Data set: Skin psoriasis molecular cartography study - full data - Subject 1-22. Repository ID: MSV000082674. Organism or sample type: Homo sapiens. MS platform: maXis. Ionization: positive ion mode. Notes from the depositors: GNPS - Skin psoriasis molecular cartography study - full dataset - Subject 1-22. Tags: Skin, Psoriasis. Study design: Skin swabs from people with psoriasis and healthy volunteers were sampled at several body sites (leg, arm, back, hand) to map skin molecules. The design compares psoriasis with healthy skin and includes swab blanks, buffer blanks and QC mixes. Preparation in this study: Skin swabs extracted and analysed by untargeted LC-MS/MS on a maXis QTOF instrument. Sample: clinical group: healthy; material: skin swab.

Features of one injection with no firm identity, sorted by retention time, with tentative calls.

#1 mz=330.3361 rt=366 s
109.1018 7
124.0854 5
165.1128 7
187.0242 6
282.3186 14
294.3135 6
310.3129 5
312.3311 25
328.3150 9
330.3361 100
Tentative composition C20H44NO2+.

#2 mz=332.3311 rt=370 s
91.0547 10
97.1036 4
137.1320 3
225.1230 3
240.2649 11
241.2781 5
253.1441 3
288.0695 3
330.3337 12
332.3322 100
Ion formula C23H42N+; adduct and structure open.

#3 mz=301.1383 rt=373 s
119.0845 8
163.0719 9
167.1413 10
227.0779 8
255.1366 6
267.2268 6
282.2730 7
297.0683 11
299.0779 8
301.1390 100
Tentative composition C16H22NaO4+. A better scan would help confirm this.

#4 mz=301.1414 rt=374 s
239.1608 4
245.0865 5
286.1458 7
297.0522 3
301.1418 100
Tentative composition C16H22NaO4+. A better scan would help confirm this.

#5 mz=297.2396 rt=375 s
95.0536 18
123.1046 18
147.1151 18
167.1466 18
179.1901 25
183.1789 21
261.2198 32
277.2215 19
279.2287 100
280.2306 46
Ion formula C18H33O3+; adduct and structure open. A better scan would help confirm this. Some main peaks are unassigned, so the spectrum may be mixed.

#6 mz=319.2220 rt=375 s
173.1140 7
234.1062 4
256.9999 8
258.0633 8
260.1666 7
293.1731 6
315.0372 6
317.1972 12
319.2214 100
Tentative composition C18H32NaO3+. Another ion of the same compound would help confirm this.

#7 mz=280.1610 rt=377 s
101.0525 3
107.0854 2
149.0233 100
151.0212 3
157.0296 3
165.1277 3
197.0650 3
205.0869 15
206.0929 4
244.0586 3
Tentative composition C16H23O4+. What was isolated is the M+1 isotope of that ion.

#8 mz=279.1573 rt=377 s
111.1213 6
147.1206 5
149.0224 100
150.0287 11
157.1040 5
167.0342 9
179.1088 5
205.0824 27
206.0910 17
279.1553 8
Tentatively Dibutyl phthalate, CCCCOC(=O)c1ccccc1C(=O)OCCCC or a related isomer (C16H22O4, [M+H]+). Likely class: Benzene and substituted derivatives. A better scan would help confirm this.
Assigned peaks: 149.0224 C8H5O3+; 167.0342 C8H7O4+
Candidates for C16H22O4 [M+H]+, with the chance of each: 0.42 Dibutyl phthalate, CCCCOC(=O)c1ccccc1C(=O)OCCCC; 0.15 Butyl isobutyl phthalate, CCCCOC(=O)c1ccccc1C(=O)OCC(C)C; 0.03 Octyl hydrogen phthalate, CCCCCCCCOC(=O)c1ccccc1C(=O)O; 0.40 something else

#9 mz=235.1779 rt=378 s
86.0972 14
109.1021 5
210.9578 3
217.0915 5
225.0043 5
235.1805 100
By mass alone: 109.1021 C8H13+, 86.0972 C5H12N+. Often a marker: 86.0972 (leucine or isoleucine immonium); isomers are possible.

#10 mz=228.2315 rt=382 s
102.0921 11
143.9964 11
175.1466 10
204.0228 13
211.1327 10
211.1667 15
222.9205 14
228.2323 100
Tentative composition C14H30NO+. A better scan would help confirm this.

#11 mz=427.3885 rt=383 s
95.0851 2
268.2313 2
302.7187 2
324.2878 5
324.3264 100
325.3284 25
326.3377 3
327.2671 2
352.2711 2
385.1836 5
Tentatively carboxymethyl-dimethyl-[3-(octadecanoylamino)propyl]azanium, CCCCCCCCCCCCCCCCCC(=O)NCCC[N+](C)(C)CC(=O)[O-] or a related isomer (C25H50N2O3, [M+H]+). A better scan would help confirm this.
Assigned peaks: 324.2878 C20H38NO2+; 324.3264 C21H42NO+
Candidates for C25H50N2O3 [M+H]+, with the chance of each: 0.55 carboxymethyl-dimethyl-[3-(octadecanoylamino)propyl]azanium, CCCCCCCCCCCCCCCCCC(=O)NCCC[N+](C)(C)CC(=O)[O-]; 0.04 CC(C)CCCCCCCCCCCCCCC(=O)NCCC[N+](C)(C)CC(=O)[O-]; 0.41 something else

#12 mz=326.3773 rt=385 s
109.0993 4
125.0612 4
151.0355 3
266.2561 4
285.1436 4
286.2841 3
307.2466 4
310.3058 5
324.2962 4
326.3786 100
Tentative composition C22H48N+. A better scan would help confirm this.

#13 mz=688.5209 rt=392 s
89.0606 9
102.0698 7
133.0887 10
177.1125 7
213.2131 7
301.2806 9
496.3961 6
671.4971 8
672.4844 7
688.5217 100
Tentative composition C34H74NO12+.

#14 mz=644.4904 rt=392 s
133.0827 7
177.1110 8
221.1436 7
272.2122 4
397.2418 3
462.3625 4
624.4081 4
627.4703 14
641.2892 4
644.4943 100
Ion formula C32H70NO11+; adduct and structure open. A better scan would help confirm this.

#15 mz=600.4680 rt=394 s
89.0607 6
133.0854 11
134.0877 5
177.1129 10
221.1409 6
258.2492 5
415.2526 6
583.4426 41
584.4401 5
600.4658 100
Tentatively Polidocanol, CCCCCCCCCCCCOCCOCCOCCOCCOCCOCCOCCOCCOCCO or a related isomer (C30H62O10, [M+NH4]+). Likely class: Organooxygen compounds.
Assigned peaks: 89.0607 C4H9O2+; 133.0854 C6H13O3+; 177.1129 C8H17O4+; 221.1409 C13H19NO2+•; 415.2526 C18H39O10+; 583.4426 C30H63O10+ (NH3 lost); 584.4401 C29H62NO10+ (CH4 lost); 600.4658 C30H66NO10+ (precursor)
Candidates for C30H62O10 [M+NH4]+, with the chance of each: 0.61 Polidocanol, CCCCCCCCCCCCOCCOCCOCCOCCOCCOCCOCCOCCOCCO; 0.39 something else

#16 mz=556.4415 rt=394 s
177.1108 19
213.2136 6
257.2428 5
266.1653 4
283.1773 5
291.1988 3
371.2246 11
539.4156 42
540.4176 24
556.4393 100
Likely formula C28H58O9 ([M+NH4]+, ion C28H62NO9+).
Assigned peaks: 177.1108 C8H17O4+; 283.1773 C15H25NO4+•; 371.2246 C16H35O9+; 539.4156 C28H59O9+ (NH3 lost); 556.4393 C28H62NO9+ (precursor)
Candidates for C28H58O9 [M+NH4]+, with the chance of each: 0.49 Octaethylene glycol monododecyl ether, CCCCCCCCCCCCOCCOCCOCCOCCOCCOCCOCCOCCO; 0.51 something else

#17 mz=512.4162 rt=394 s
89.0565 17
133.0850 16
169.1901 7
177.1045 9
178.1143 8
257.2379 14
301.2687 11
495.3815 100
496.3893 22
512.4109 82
Ion formula C26H58NO8+; adduct and structure open. A better scan would help confirm this.

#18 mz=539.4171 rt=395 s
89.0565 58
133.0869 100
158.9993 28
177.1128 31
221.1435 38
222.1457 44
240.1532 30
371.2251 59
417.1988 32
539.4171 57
Likely formula C28H58O9 ([M+H]+, ion C28H59O9+).

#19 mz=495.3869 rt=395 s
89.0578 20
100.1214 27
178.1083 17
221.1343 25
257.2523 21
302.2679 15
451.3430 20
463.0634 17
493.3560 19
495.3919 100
Tentative composition C26H55O8+. Some main peaks are unassigned, so the spectrum may be mixed.

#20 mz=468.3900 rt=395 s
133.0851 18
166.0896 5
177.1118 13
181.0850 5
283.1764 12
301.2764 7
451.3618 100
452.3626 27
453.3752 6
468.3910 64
Likely formula C24H50O7 ([M+NH4]+, ion C24H54NO7+). A better scan would help confirm this.
Assigned peaks: 181.0850 C10H13O3+; 283.1764 C12H27O7+; 451.3618 C24H51O7+ (NH3 lost); 468.3910 C24H54NO7+ (precursor)
Candidates for C24H50O7 [M+NH4]+, with the chance of each: 0.24 Hexaethylene glycol monododecyl ether, CCCCCCCCCCCCOCCOCCOCCOCCOCCOCCO; 0.76 something else

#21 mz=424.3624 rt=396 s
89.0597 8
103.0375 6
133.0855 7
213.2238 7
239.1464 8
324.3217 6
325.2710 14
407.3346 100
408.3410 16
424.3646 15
Likely Laureth-5, CCCCCCCCCCCCOCCOCCOCCOCCOCCO or a close isomer (C22H46O6, [M+NH4]+).
Assigned peaks: 325.2710 C20H37O3+ (C2H13NO3 lost); 407.3346 C22H47O6+ (NH3 lost); 424.3646 C22H50NO6+ (precursor)
Candidates for C22H46O6 [M+NH4]+, with the chance of each: 0.83 Laureth-5, CCCCCCCCCCCCOCCOCCOCCOCCOCCO; 0.17 something else

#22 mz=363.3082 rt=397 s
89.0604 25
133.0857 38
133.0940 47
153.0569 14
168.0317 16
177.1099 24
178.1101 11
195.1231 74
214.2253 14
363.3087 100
Tentatively 3,6,9,12-Tetraoxatetracosan-1-ol, CCCCCCCCCCCCOCCOCCOCCOCCO or a related isomer (C20H42O5, [M+H]+).

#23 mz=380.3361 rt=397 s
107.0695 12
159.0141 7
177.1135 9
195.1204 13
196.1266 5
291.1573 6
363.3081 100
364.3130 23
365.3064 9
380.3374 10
Likely 3,6,9,12-Tetraoxatetracosan-1-ol, CCCCCCCCCCCCOCCOCCOCCOCCO or a close isomer (C20H42O5, [M+NH4]+). A better scan would help confirm this.
Assigned peaks: 107.0695 C4H11O3+; 363.3081 C20H43O5+ (NH3 lost); 380.3374 C20H46NO5+ (precursor)
Candidates for C20H42O5 [M+NH4]+, with the chance of each: 0.76 3,6,9,12-Tetraoxatetracosan-1-ol, CCCCCCCCCCCCOCCOCCOCCOCCO; 0.24 something else

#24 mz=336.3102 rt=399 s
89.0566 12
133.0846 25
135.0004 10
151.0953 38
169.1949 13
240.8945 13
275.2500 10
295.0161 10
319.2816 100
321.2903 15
Likely Triethylene Glycol Monododecyl Ether, CCCCCCCCCCCCOCCOCCOCCO or a close isomer (C18H38O4, [M+NH4]+). Likely class: Organooxygen compounds. A better scan would help confirm this.
Assigned peaks: 151.0953 C6H15O4+; 169.1949 C12H25+; 319.2816 C18H39O4+ (NH3 lost)
Candidates for C18H38O4 [M+NH4]+, with the chance of each: 0.75 Triethylene Glycol Monododecyl Ether, CCCCCCCCCCCCOCCOCCOCCO; 0.25 something else

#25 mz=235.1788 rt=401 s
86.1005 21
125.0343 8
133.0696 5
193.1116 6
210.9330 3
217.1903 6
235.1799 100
Tentative composition C14H23N2O+. A better scan would help confirm this.

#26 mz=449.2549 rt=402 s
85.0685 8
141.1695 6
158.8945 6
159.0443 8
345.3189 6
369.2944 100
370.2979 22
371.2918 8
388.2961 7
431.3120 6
Tentative composition C20H42NaO7S+.
Assigned peaks: 369.2944 C20H42NaO4+ (SO3 lost)
Candidates for C20H42O7S [M+Na]+, with the chance of each: 0.46 2-[2-(2-tetradecoxyethoxy)ethoxy]ethyl hydrogen sulfate, CCCCCCCCCCCCCCOCCOCCOCCOS(=O)(=O)O; 0.54 something else

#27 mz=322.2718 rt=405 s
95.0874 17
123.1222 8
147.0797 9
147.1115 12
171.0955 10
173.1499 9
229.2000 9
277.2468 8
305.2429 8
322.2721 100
Tentative composition C20H36NO2+. A better scan would help confirm this.

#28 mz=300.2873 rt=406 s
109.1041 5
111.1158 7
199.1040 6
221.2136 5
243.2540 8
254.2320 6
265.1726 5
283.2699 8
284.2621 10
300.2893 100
Ion formula C18H38NO2+; adduct and structure open. A better scan would help confirm this.

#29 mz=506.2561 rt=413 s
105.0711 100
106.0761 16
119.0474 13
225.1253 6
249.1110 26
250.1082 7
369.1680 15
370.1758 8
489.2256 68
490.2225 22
Ion formula C30H36NO6+; adduct and structure open. A better scan would help confirm this.
Assigned peaks: 249.1110 C14H17O4+; 250.1082 C13H16NO4+; 369.1680 C22H25O5+; 489.2256 C30H33O6+ (NH3 lost); 490.2225 C29H32NO6+ (CH4 lost)

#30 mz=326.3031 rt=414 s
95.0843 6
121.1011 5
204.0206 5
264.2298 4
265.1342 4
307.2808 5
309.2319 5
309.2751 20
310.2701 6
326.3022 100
Tentative composition C20H40NO2+.

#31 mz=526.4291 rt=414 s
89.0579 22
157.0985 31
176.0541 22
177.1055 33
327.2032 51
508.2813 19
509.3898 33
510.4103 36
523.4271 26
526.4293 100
Tentative composition C27H60NO8+. A better scan would help confirm this. Some main peaks are unassigned, so the spectrum may be mixed.

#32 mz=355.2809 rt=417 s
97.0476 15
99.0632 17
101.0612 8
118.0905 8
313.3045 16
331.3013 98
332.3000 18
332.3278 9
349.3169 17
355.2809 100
Tentative composition C21H39O4+. A better scan would help confirm this. Some main peaks are unassigned, so the spectrum may be mixed.

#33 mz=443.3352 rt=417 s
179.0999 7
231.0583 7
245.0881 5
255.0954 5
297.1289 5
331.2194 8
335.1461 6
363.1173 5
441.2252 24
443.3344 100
Tentative composition C25H47O6+. A better scan would help confirm this.

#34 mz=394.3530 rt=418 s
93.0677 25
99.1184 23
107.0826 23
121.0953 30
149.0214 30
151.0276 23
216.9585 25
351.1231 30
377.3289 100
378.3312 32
Tentative composition C21H48NO5+. A better scan would help confirm this. Some main peaks are unassigned, so the spectrum may be mixed.
